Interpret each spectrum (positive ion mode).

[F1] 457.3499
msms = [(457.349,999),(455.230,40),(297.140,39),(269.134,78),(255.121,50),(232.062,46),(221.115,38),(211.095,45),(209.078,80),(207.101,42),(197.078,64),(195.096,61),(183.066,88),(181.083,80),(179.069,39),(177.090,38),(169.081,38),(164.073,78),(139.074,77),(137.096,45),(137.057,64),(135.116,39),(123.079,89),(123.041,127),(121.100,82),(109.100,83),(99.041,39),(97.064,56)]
Fragments with one fitting formula: 137.096 C9H13O+, 135.116 C10H15+. Retention time: 6.1 min.

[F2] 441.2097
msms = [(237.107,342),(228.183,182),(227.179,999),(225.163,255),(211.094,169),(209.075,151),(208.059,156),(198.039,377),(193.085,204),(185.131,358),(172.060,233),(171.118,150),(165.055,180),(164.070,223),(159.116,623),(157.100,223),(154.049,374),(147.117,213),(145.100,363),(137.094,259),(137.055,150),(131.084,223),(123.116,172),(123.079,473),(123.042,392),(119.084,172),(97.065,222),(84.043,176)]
Tentative composition C20H34NaO9+. This spectrum alone may not be enough to confirm it. Estimated probability 0.62. Retention time: 5.8 min.
Fragment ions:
- 97.065 C6H9O+
- 123.116 C9H15+
- 145.100 C11H13+
- 147.117 C11H15+
- 157.100 C12H13+
- 159.116 C12H15+
- 165.055 C9H9O3+
- 185.131 C14H17+
- 193.085 C11H13O3+
- 225.163 C17H21+
- 227.179 C17H23+

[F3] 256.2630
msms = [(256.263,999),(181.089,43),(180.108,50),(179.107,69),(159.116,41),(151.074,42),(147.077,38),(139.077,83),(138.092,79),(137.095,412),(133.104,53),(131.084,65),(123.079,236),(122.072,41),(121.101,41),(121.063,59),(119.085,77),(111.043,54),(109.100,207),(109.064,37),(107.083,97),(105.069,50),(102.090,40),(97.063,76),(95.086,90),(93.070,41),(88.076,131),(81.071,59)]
Ion formula C16H34NO+; adduct and structure open. Retention time: 5.9 min.

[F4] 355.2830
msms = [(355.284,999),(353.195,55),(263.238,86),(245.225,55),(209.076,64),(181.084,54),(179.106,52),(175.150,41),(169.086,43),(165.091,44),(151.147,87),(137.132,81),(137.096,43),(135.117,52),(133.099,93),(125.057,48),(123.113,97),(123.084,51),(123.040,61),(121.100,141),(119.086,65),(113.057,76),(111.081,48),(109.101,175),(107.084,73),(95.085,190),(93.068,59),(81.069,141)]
Likely the lipid MG 18:2 (C21H38O4, [M+H]+). Estimated probability 0.82. Retention time: 5.7 min.
Fragment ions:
- 81.069 C6H9+
- 95.085 C7H11+
- 107.084 C8H11+
- 109.101 C8H13+
- 119.086 C9H11+
- 121.100 C9H13+
- 135.117 C10H15+
- 137.096 C9H13O+
- 137.132 C10H17+
- 151.147 C11H19+
- 165.091 C10H13O2+
- 169.086 C9H13O3+
- 179.106 C11H15O2+
- 245.225 C18H29+
- 355.284 C21H39O4+ (precursor)

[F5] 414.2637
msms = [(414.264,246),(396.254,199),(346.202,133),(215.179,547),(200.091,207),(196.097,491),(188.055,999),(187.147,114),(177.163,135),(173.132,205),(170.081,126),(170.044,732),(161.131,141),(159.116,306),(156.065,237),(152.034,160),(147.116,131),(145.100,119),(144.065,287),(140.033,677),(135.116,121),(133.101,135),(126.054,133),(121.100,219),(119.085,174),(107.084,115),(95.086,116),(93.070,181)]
Likely formula C25H35NO4 ([M+H]+, ion C25H36NO4+). Estimated probability 0.99. Retention time: 5.9 min.
Fragment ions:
- 93.070 C7H9+
- 95.086 C7H11+
- 107.084 C8H11+
- 119.085 C9H11+
- 121.100 C9H13+
- 126.054 C6H8NO2+
- 133.101 C10H13+
- 135.116 C10H15+
- 140.033 C6H6NO3+
- 144.065 C6H10NO3+
- 145.100 C11H13+
- 147.116 C11H15+
- 152.034 C7H6NO3+
- 156.065 C7H10NO3+
- 159.116 C12H15+
- 161.131 C12H17+
- 170.044 C7H8NO4+
- 170.081 C8H12NO3+
- 173.132 C13H17+
- 177.163 C13H21+
- 187.147 C14H19+
- 196.097 C10H14NO3+
- 200.091 C9H14NO4+
- 215.179 C16H23+
- 346.202 C20H28NO4+
- 396.254 C25H34NO3+
- 414.264 C25H36NO4+ (precursor)
Structure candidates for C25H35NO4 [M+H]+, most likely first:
- Phomasetin, CC=CC=CC1C(C)=CC2CC(C)CCC2C1(C)C(O)=C1C(=O)C(CO)N(C)C1=O 0.48
- Coniosetin, CC=CC=CC1C(C)=CC2CC(C)CCC2C1(C)C(O)=C1C(=O)C(C(C)O)N=C1O 0.16
- none of these 0.36

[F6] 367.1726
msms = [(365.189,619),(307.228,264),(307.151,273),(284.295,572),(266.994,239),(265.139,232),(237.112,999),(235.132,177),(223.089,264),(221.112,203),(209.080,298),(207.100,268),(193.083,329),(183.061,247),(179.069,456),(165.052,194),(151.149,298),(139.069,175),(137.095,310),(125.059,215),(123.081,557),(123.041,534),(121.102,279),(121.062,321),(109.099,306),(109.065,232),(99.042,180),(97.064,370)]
Tentative composition C19H27O7+. This scan alone may not settle the call. Retention time: 6.2 min.

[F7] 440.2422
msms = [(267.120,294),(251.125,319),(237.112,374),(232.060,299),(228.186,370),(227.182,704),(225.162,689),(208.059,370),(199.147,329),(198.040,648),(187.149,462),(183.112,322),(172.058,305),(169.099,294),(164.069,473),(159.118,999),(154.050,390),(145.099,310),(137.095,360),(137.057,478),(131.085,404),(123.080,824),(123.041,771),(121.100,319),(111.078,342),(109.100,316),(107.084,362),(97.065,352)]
Tentative composition C26H34NO5+. This scan alone may not settle the call. Estimated probability 0.75. Retention time: 5.7 min.
Fragment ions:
- 97.065 C6H9O+
- 107.084 C8H11+
- 109.100 C8H13+
- 121.100 C9H13+
- 131.085 C10H11+
- 137.095 C9H13O+
- 145.099 C11H13+
- 164.069 C9H10NO2+
- 169.099 C13H13+
- 199.147 C15H19+
- 208.059 C10H10NO4+
- 225.162 C17H21+
- 228.186 C17H24+•
- 232.060 C12H10NO4+
- 251.125 C14H19O4+
- 267.120 C14H19O5+

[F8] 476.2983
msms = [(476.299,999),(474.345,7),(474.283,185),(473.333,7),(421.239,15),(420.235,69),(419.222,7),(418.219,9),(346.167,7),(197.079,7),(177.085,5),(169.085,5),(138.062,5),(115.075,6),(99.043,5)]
Tentative composition C25H43NNaO6+. This scan alone may not settle the call. Retention time: 5.9 min.

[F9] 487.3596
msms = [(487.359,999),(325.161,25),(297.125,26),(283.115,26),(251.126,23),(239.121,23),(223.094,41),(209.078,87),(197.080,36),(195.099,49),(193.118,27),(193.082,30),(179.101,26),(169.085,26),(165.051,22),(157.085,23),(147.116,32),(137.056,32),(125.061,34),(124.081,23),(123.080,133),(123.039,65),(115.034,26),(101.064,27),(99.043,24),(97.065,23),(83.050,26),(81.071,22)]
Fragments with one fitting formula: 147.116 C11H15+, 97.065 C6H9O+, 83.050 C5H7O+. Retention time: 5.8 min.

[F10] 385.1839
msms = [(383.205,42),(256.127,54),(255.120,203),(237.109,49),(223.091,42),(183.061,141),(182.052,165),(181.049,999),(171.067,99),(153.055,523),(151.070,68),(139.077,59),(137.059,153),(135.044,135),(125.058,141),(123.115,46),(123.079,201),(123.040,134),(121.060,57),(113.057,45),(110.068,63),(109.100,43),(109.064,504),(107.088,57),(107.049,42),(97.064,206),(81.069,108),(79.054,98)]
Fragments with one fitting formula: 81.069 C6H9+, 79.054 C6H7+. Retention time: 5.9 min.

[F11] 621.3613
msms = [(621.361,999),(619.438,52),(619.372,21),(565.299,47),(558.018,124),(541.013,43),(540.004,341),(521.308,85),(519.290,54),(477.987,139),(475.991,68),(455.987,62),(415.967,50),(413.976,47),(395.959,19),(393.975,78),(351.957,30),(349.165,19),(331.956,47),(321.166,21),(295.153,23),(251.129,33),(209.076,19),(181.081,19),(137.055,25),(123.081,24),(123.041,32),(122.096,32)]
Losses from the precursor: C4H8 to 565.299. Fragments with one fitting formula: 122.096 C8H12N+. Retention time: 6.3 min.

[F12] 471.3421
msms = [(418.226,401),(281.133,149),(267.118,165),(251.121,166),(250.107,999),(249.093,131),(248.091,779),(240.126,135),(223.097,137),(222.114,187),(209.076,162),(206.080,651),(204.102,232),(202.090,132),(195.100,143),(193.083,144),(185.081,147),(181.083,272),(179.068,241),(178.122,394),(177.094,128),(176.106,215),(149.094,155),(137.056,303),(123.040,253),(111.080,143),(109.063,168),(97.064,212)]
Tentative composition C25H47N2O6+. This ion alone may not settle the call. Estimated probability 0.73. Retention time: 5.9 min.
Fragment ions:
- 97.064 C6H9O+
- 111.080 C7H11O+
- 149.094 C10H13O+
- 176.106 C11H14NO+
- 178.122 C11H16NO+
- 179.068 C10H11O3+
- 185.081 C9H13O4+
- 195.100 C11H15O3+
- 204.102 C12H14NO2+
- 206.080 C11H12NO3+
- 222.114 C15H14N2+•
- 223.097 C12H15O4+
- 240.126 C15H16N2O+•
- 248.091 C13H14NO4+
- 250.107 C13H16NO4+
- 251.121 C9H19N2O6+

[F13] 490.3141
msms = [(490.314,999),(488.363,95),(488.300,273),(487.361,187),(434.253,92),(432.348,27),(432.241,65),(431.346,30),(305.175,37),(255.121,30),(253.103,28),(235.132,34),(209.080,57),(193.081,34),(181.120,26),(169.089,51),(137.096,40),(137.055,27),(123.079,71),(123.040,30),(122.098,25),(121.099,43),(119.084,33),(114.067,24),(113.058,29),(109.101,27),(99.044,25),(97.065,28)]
Fragments with one fitting formula: 137.096 C9H13O+, 119.084 C9H11+, 109.101 C8H13+, 99.044 C5H7O2+, 97.065 C6H9O+. Retention time: 6.0 min.

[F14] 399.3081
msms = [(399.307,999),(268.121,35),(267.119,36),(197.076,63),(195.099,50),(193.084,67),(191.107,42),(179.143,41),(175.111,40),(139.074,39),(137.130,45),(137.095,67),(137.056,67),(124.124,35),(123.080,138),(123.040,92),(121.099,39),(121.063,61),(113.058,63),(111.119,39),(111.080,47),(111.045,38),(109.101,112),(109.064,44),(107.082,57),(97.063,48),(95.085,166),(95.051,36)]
Fragments with one fitting formula: 109.101 C8H13+, 95.085 C7H11+. Retention time: 5.9 min.

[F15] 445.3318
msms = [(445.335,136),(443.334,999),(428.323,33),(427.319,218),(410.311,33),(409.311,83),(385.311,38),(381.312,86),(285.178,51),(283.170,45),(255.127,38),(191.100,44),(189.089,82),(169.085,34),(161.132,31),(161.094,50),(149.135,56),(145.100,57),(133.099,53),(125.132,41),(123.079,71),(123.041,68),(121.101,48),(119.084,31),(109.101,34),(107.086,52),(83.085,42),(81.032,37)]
Likely formula C28H44O4 ([M+H]+, ion C28H45O4+). Some main peaks are unassigned, so the spectrum may be mixed. Retention time: 5.9 min.

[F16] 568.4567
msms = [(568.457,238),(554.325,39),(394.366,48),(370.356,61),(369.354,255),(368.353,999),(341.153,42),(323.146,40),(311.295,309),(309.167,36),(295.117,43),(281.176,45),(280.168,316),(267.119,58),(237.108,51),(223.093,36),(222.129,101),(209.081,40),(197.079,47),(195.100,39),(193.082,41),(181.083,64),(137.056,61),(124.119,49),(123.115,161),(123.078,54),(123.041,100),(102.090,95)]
Likely formula C33H61NO6 ([M+H]+, ion C33H62NO6+). Estimated probability 0.78. Retention time: 5.7 min.
Fragment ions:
- 102.090 C5H12NO+
- 197.079 C10H13O4+
- 280.168 C19H22NO+
- 311.295 C20H39O2+
- 368.353 C23H46NO2+
- 394.366 C25H48NO2+
- 568.457 C33H62NO6+ (precursor)
Structure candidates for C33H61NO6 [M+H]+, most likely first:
- CCCCCCCCCCCCCCCCCC(=O)OCCN1C(C)(C)CC(OC(=O)CCC(=O)O)CC1(C)C (in silico) 0.21
- none of these 0.79

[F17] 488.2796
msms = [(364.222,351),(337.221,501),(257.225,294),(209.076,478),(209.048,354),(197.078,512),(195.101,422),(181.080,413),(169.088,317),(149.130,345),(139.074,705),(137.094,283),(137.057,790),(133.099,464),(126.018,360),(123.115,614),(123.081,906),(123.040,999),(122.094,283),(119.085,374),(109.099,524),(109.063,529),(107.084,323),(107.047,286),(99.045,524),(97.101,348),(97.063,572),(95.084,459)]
Fragments with one fitting formula: 126.018 C5H4NO3+, 119.085 C9H11+, 97.101 C7H13+. Retention time: 5.6 min.

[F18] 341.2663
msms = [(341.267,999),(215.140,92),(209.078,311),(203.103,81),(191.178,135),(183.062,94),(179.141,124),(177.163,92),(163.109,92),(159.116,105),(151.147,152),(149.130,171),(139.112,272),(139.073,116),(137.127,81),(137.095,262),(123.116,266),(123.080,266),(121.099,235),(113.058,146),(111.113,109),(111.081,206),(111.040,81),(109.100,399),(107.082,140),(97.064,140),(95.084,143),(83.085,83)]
Tentative composition C20H37O4+. This scan alone may not settle the call. Estimated probability 0.79. Retention time: 5.6 min.
Fragment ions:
- 83.085 C6H11+
- 95.084 C7H11+
- 97.064 C6H9O+
- 109.100 C8H13+
- 113.058 C6H9O2+
- 123.116 C9H15+
- 137.095 C9H13O+
- 139.112 C9H15O+
- 151.147 C11H19+
- 159.116 C12H15+
- 177.163 C13H21+
- 191.178 C14H23+
- 341.267 C20H37O4+ (precursor)

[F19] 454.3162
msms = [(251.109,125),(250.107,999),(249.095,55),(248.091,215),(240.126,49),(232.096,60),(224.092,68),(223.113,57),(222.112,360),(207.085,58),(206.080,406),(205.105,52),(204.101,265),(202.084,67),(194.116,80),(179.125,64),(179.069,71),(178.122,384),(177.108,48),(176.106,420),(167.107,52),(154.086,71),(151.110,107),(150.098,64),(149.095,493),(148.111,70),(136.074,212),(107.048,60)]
Tentative composition C25H44NO6+. This ion alone may not settle the call. Estimated probability 0.59. Retention time: 5.9 min.
Fragment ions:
- 107.048 C7H7O+
- 136.074 C8H10NO+
- 148.111 C10H14N+
- 149.095 C10H13O+
- 151.110 C10H15O+
- 154.086 C8H12NO2+
- 167.107 C10H15O2+
- 176.106 C11H14NO+
- 178.122 C11H16NO+
- 179.069 C10H11O3+
- 194.116 C11H16NO2+
- 202.084 C12H12NO2+
- 204.101 C12H14NO2+
- 206.080 C11H12NO3+
- 222.112 C12H16NO3+
- 224.092 C11H14NO4+
- 232.096 C13H14NO3+
- 248.091 C13H14NO4+

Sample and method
Organism: Lectera capsici
MS platform: impact HD
Study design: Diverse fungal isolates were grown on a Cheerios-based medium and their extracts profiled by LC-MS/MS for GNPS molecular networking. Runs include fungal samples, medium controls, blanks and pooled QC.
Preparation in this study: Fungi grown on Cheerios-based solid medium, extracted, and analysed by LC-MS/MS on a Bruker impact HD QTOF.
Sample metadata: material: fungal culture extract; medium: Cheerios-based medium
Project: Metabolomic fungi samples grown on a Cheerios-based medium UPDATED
